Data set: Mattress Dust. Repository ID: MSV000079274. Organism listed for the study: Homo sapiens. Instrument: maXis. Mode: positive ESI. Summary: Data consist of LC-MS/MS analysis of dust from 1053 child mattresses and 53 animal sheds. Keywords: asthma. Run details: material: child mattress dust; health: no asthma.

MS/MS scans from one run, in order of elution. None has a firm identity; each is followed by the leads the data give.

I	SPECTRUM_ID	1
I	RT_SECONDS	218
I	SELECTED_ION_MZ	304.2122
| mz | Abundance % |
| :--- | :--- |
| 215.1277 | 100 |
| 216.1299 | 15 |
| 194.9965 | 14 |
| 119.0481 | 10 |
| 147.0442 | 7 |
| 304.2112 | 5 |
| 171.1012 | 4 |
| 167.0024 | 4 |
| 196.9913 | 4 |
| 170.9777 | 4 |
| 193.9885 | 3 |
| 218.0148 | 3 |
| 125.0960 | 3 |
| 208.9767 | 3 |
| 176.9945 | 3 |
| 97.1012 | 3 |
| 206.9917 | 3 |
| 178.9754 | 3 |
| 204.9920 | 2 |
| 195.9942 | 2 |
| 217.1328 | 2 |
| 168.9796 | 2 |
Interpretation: Formula candidates: C15H30NO5+, score 0.23.

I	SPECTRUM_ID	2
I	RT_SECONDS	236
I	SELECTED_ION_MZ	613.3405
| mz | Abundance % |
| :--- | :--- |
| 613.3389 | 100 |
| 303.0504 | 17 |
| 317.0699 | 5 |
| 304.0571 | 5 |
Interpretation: Ion formula C26H54NaO14+; adduct and structure open. Another ion of the same compound would help confirm this.

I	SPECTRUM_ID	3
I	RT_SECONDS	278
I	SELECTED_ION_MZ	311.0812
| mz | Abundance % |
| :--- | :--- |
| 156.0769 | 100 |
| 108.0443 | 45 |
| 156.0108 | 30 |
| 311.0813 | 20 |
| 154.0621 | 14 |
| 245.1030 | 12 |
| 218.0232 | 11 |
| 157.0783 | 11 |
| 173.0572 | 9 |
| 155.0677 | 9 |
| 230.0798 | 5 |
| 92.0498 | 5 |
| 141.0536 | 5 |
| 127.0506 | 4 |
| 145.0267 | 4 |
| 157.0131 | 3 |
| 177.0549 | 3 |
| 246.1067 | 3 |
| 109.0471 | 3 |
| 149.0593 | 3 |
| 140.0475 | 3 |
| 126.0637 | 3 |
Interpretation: [M+H]+ of C12H14N4O4S, probably Sulfadimethoxine, COc1cc(NS(=O)(=O)c2ccc(N)cc2)nc(OC)n1. Class: Benzene and substituted derivatives. Confidence 0.77.
Peak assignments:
- 92.0498 = C6H6N+ (*c1ccc(N)cc1)
- 108.0443 = C6H6NO+
- 127.0506 = C5H7N2O2+
- 141.0536 = C7H9O3+
- 154.0621 = C6H8N3O2+ (*Nc1cc(OC)nc(OC)n1)
- 156.0108 = C6H6NO2S+ (*S(=O)(=O)c1ccc(N)cc1)
- 156.0769 = C6H10N3O2+ (*Nc1cc(OC)nc(OC)n1)
- 173.0572 = C6H9N2O4+
- 218.0232 = C6H8N3O4S+ (*S(=O)(=O)Nc1cc(OC)nc(OC)n1)
- 245.1030 = C12H13N4O2+ (H2O2S lost)
- 311.0813 = precursor
Chance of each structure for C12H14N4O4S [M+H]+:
- Sulfadimethoxine, COc1cc(NS(=O)(=O)c2ccc(N)cc2)nc(OC)n1: 77%
- sulphamoprine, COc1cc(OC)nc(NS(=O)(=O)c2ccc(N)cc2)n1: 9%
- Sulfadoxine, COc1ncnc(NS(=O)(=O)c2ccc(N)cc2)c1OC: 5%
- other: 9%

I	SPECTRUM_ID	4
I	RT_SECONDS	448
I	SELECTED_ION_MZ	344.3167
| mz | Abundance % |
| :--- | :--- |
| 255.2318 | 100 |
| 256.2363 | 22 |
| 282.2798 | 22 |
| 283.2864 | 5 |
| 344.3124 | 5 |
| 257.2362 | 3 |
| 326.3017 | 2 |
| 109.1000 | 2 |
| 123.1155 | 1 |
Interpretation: Best ion formula, uncertain: C20H42NO3+. Confidence 0.74.
Peak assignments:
- 255.2318 = C16H31O2+ (C4H11NO lost)
- 282.2798 = C18H36NO+ (C2H6O2 lost)
- 344.3124 = precursor

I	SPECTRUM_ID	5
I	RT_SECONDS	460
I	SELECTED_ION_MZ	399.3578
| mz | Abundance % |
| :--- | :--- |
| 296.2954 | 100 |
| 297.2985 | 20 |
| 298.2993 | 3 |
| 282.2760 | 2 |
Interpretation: Likely pendecamaine, CCCCCCCCCCCCCCCC(=O)NCCC[N+](C)(C)CC(=O)[O-] or a close isomer (C23H46N2O3, [M+H]+). Class: Carboxylic acids and derivatives. Confidence 0.80.
Peak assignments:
- 296.2954 = C19H38NO+
Chance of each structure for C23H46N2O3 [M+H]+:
- pendecamaine, CCCCCCCCCCCCCCCC(=O)NCCC[N+](C)(C)CC(=O)[O-]: 80%
- other: 20%

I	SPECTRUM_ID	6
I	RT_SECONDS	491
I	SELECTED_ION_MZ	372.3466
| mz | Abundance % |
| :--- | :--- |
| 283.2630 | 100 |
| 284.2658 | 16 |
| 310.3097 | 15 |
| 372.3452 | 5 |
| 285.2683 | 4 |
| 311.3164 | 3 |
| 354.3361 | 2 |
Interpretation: Ion C22H46NO3+, likely [M+H]+ of C22H45NO3; structure open. Confidence 0.82.
Peak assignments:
- 283.2630 = C18H35O2+ (C4H11NO lost)
- 310.3097 = C20H40NO+ (C2H6O2 lost)
- 372.3452 = precursor
Chance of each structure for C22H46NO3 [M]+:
- 2-hexadecanoyloxyethyl-(2-hydroxyethyl)-dimethylazanium, CCCCCCCCCCCCCCCC(=O)OCC[N+](C)(C)CCO: 11%
- other: 89%

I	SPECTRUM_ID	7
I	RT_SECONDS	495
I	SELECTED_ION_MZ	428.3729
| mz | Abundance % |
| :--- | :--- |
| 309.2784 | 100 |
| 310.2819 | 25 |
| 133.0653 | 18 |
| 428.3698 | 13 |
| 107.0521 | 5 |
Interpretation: Best ion formula, uncertain: C25H50NO4+. Confidence 0.90.
Peak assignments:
- 133.0653 = C9H9O+
- 309.2784 = C20H37O2+
- 428.3698 = precursor

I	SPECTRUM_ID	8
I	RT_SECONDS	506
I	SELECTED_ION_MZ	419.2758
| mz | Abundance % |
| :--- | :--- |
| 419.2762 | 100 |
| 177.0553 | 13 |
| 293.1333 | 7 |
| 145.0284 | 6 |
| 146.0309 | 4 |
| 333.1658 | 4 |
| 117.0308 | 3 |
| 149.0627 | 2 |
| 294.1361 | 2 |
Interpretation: Best ion formula, uncertain: C23H40NaO5+. Another ion of the same compound would help confirm this. Confidence 0.64.
Peak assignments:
- 117.0308 = C6H6NaO+
- 145.0284 = C9H5O2+
- 177.0553 = C10H9O3+
- 293.1333 = C14H22NaO5+
- 333.1658 = C17H26NaO5+ (C6H14 lost)
- 419.2762 = precursor

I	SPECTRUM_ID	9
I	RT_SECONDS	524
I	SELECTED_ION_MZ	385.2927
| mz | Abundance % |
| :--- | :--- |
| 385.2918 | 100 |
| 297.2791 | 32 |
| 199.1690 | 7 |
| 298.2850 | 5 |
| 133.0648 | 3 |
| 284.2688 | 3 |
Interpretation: Formula candidates: C22H41O5+, score 0.61. The first would be C22H40O5 as [M+H]+. Under C22H41O5+: fragments: 297.2791 C19H37O2+, 199.1690 C12H23O2+, 133.0648 C9H9O+.

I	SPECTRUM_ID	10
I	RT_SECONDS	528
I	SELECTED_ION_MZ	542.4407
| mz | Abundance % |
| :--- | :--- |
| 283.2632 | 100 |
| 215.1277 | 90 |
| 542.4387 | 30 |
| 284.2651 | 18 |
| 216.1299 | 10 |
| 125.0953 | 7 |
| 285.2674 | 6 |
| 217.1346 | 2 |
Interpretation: Best ion formula, uncertain: C31H60NO6+. Confidence 0.67.
Peak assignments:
- 125.0953 = C8H13O+
- 215.1277 = C11H19O4+
- 283.2632 = C18H35O2+
- 542.4387 = precursor
Chance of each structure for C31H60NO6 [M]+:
- CCCCCCCCCCCCCCCC(=O)OCC[N+](C)(C)CCOC(=O)CCCCCCCC(=O)O (in silico): 15%
- other: 85%

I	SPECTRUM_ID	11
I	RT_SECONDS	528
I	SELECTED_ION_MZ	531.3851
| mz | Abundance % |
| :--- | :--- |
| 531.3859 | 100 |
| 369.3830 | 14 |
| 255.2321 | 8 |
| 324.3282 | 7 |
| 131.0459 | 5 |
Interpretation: Best ion formula, uncertain: C27H56NaO8+. Another ion of the same compound would help confirm this.

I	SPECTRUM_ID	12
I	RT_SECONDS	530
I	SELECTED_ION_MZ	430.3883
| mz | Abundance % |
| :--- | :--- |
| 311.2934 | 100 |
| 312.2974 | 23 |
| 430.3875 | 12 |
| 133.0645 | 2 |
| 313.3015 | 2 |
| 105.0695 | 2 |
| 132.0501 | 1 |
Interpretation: [M]+ of C25H52NO4; a weak lead is bis(2-hydroxyethyl)-methyl-(2-octadecanoyloxyethyl)azanium, CCCCCCCCCCCCCCCCCC(=O)OCC[N+](C)(CCO)CCO or something close to it. Confidence 0.62.
Peak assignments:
- 311.2934 = C20H39O2+
- 430.3875 = precursor
Chance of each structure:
- bis(2-hydroxyethyl)-methyl-(2-octadecanoyloxyethyl)azanium, CCCCCCCCCCCCCCCCCC(=O)OCC[N+](C)(CCO)CCO as [M]+: 62%
- 2-(2-prop-2-enoxyethoxy)ethyl octadecanoate, C=CCOCCOCCOC(=O)CCCCCCCCCCCCCCCCC as [M+NH4]+: 4%
- 2-[2-[2-(methylamino)ethoxy]ethoxy]ethyl octadecanoate, CCCCCCCCCCCCCCCCCC(=O)OCCOCCOCCNC as [M+H]+: 3%
- other: 31%

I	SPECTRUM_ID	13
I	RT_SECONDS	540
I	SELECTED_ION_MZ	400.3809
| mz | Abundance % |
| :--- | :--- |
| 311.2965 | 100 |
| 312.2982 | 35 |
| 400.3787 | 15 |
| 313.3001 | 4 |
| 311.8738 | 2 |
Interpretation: [M]+ of C24H50NO3; a weak lead is 2-hydroxyethyl-dimethyl-(2-octadecanoyloxyethyl)azanium, CCCCCCCCCCCCCCCCCC(=O)OCC[N+](C)(C)CCO or something close to it. Confidence 0.59.
Peak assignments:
- 311.2965 = C20H39O2+ (C4H11NO lost)
- 400.3787 = precursor
Chance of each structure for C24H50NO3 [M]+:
- 2-hydroxyethyl-dimethyl-(2-octadecanoyloxyethyl)azanium, CCCCCCCCCCCCCCCCCC(=O)OCC[N+](C)(C)CCO: 59%
- other: 41%

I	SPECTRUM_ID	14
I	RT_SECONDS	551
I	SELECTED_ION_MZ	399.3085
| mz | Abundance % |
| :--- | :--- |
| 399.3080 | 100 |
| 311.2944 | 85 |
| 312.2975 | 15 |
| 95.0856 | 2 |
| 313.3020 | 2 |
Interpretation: [M+Na]+ of C21H44O5; a weak lead is 2-[2-[2-(2-tridecan-7-yloxyethoxy)ethoxy]ethoxy]ethanol, CCCCCCC(CCCCCC)OCCOCCOCCOCCO or something close to it. Class: Organooxygen compounds. Another ion of the same compound would help confirm this. Confidence 0.51.
Peak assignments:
- 311.2944 = C20H39O2+ (CH5NaO3 lost)
- 399.3080 = precursor

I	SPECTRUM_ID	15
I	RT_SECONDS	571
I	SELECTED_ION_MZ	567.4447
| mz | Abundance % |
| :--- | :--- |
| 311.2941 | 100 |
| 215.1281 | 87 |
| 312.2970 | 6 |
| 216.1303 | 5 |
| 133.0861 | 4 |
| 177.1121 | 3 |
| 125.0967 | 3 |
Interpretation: Ion C30H63O9+, likely [M+H]+ of C30H62O9; structure open. This scan alone may not settle the call. Confidence 0.81.
Peak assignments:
- 133.0861 = C6H13O3+
- 215.1281 = C11H19O4+
- 311.2941 = C20H39O2+
Chance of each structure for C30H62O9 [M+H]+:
- CCCCCCCCCCCCCCOCCOCCOCCOCCOCCOCCOCCOCCO: 35%
- other: 65%

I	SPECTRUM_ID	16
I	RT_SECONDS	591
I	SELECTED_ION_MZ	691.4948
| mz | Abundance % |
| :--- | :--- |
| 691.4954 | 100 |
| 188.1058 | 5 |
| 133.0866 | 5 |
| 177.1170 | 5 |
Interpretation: Ion C35H72NaO11+, likely [M+Na]+ of C35H72O11; structure open. Another ion of the same compound would help confirm this. Confidence 0.75.
Peak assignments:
- 133.0866 = C6H13O3+
- 691.4954 = precursor

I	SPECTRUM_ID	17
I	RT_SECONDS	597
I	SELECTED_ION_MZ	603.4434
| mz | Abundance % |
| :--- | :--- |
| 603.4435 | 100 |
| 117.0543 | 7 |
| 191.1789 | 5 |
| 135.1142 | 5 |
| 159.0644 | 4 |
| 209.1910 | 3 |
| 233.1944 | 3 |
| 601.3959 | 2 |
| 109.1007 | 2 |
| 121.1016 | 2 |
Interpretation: Ion C31H64NaO9+, likely [M+Na]+ of C31H64O9; structure open. This scan alone may not settle the call. Confidence 0.74.
Peak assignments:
- 109.1007 = C8H13+
- 117.0543 = C5H9O3+
- 121.1016 = C9H13+
- 209.1910 = C14H25O+
- 603.4435 = precursor
Chance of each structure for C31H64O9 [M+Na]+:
- CCCCCCCCCCCCCOCCOCCOCCOCCOCCOCCOCCOCCOCC: 12%
- CCCCCCCCCCCCCCCOCCOCCOCCOCCOCCOCCOCCOCCO: 4%
- CCCCCCCCCCCCOCC(C)OCC(C)OCC(C)OCCOCCOCCOCCOCCO: 3%
- other: 81%

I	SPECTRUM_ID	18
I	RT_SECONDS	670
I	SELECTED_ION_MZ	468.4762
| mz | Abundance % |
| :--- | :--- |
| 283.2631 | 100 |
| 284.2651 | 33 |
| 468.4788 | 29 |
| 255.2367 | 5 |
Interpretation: Ion C30H62NO2+, likely [M]+ of C30H62NO2; structure open. Class: Fatty Acyls. Confidence 0.83.
Peak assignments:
- 283.2631 = C18H35O2+
- 468.4788 = precursor
Chance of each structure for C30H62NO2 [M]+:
- CCCCCCCCCCCCCCCC(=O)OCC[N+](C)(C)CCCCCCCCCC (in silico): 12%
- tributyl(2-hexadecanoyloxyethyl)azanium, CCCCCCCCCCCCCCCC(=O)OCC[N+](CCCC)(CCCC)CCCC: 11%
- other: 77%

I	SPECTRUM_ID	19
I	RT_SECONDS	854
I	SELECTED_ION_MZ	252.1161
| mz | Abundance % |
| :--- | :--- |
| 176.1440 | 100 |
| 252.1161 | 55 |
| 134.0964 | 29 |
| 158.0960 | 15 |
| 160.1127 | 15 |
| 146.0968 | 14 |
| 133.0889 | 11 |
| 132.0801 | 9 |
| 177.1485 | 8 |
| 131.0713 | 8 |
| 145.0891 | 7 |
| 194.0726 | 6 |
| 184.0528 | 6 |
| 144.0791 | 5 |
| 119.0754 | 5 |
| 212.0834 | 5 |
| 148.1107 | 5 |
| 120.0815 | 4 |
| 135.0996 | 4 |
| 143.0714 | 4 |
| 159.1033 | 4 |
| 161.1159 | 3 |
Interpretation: Formula candidates: C12H18N3OS+, score 0.45.

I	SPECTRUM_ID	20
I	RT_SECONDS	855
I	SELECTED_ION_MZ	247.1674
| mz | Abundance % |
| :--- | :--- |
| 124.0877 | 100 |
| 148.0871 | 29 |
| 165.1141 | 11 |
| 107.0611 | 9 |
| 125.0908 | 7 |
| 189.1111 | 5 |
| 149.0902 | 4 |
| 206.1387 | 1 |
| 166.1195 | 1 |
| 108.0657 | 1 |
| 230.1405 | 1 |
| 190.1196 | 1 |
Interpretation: Best ion formula, uncertain: C12H19N6+. Confidence 0.74.
Peak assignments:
- 107.0611 = C6H7N2+
- 124.0877 = C6H10N3+
- 148.0871 = C8H10N3+ (C4H9N3 lost)
- 165.1141 = C8H13N4+ (C4H6N2 lost)
- 189.1111 = C10H13N4+ (C2H6N2 lost)
